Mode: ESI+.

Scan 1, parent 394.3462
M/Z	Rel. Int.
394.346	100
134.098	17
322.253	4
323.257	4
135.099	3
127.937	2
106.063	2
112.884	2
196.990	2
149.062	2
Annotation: [M+H]+ of C28H43N; a weak lead is DODPA, CC(C)(C)CC(C)(C)c1ccc(Nc2ccc(C(C)(C)CC(C)(C)C)cc2)cc1 or something close to it. Elutes at 13.7 min.

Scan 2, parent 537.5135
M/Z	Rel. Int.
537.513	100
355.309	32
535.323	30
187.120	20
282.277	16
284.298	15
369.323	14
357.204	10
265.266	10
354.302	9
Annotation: No confident formula. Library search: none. Elutes at 13.8 min.

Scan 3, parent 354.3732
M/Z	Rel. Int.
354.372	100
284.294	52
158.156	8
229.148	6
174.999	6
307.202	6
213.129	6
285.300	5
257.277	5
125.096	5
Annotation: Likely formula C23H47NO ([M+H]+, ion C23H48NO+). Elutes at 13.9 min.
Chance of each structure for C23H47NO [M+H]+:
- N-(3-methylbutyl)octadecanamide, CCCCCCCCCCCCCCCCCC(=O)NCCC(C)C: 18%
- amylamine-C18:0, CCCCCCCCCCCCCCCCCC(=O)NCCCCC: 12%
- not listed: 70%

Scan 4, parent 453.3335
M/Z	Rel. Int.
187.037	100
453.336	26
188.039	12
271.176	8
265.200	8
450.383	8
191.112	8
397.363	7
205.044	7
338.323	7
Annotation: Tentative composition C30H45O3+. This scan alone may not settle the call. Much of the strong signal is not assigned to this ion. Elutes at 14.4 min.

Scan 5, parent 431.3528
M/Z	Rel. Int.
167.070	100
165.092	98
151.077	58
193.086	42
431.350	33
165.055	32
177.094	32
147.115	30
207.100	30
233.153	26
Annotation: Tentative composition C28H47O3+. Elutes at 14.4 min.

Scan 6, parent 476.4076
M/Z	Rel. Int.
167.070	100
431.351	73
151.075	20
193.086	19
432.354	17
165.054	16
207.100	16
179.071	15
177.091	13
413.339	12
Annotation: Neutral losses: C2H7N to 431.351. Tentative formulas, best first: C30H54NO3+, score 0.69. The first would be C30H53NO3 as [M+H]+. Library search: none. Elutes at 14.5 min.

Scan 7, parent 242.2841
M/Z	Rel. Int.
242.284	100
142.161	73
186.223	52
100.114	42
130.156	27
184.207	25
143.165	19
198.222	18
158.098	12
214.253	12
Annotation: Neutral losses: C2H4 to 214.253, C4H8 to 186.223. Tentatively Tetrabutylammonium, CCCC[N+](CCCC)(CCCC)CCCC (C16H36N, [M]+). Class: Organonitrogen compounds. This scan alone may not settle the call. Elutes at 16.1 min.
Chance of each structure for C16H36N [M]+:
- Tetrabutylammonium, CCCC[N+](CCCC)(CCCC)CCCC: 54%
- butyl-ethyl-dipentylazanium, CCCCC[N+](CC)(CCCC)CCCCC: 4%
- tributyl(2-methylpropyl)azanium, CCCC[N+](CCCC)(CCCC)CC(C)C: 4%
- dibutyl-bis(2-methylpropyl)azanium, CCCC[N+](CCCC)(CC(C)C)CC(C)C: 4%
- not listed: 34%

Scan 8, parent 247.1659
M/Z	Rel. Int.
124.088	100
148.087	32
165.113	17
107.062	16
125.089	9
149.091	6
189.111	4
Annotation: Tentative composition C12H19N6+. Elutes at 16.2 min.

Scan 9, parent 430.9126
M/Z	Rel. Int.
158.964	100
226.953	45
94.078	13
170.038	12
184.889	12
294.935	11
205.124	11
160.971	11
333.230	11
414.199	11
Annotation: Likely inorganic or metal-containing ion. This scan alone may not settle the call. Elutes at 16.2 min.

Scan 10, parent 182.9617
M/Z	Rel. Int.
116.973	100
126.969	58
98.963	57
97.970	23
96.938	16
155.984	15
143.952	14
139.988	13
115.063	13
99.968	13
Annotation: Likely inorganic or metal-containing ion. This scan alone may not settle the call. Elutes at 16.3 min.

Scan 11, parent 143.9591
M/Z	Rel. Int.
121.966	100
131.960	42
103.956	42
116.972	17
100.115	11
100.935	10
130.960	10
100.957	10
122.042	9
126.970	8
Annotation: Likely inorganic or metal-containing ion. Elutes at 16.3 min.

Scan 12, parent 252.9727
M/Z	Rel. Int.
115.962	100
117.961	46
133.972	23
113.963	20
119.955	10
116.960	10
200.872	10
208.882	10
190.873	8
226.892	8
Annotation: Likely inorganic or metal-containing ion. Elutes at 16.4 min.

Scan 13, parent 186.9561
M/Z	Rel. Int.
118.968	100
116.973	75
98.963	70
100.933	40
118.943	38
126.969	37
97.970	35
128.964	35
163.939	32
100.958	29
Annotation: Likely inorganic or metal-containing ion. This scan alone may not settle the call. Elutes at 16.5 min.

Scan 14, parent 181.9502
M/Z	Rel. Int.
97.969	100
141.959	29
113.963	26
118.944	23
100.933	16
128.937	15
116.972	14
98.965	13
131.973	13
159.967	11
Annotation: Likely inorganic or metal-containing ion. Elutes at 16.5 min.

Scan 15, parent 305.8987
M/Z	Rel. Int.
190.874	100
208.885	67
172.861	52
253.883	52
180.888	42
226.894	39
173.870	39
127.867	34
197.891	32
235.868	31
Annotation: Likely inorganic or metal-containing ion. Elutes at 16.5 min.

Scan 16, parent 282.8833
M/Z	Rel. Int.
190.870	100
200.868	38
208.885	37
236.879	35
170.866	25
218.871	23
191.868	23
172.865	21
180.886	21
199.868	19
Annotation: Likely inorganic or metal-containing ion. This scan alone may not settle the call. Elutes at 16.7 min.

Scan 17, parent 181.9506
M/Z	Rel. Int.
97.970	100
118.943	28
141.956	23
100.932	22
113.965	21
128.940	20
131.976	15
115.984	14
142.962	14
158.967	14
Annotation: Likely inorganic or metal-containing ion. This scan alone may not settle the call. Elutes at 17.0 min.

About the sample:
Species: Homo sapiens
Instrument: maXis
Sample: blank injection
Study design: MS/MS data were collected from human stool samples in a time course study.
Material: stool
Method: maXis instrument, MS/MS
Title: Human Stool Study from Human Stool
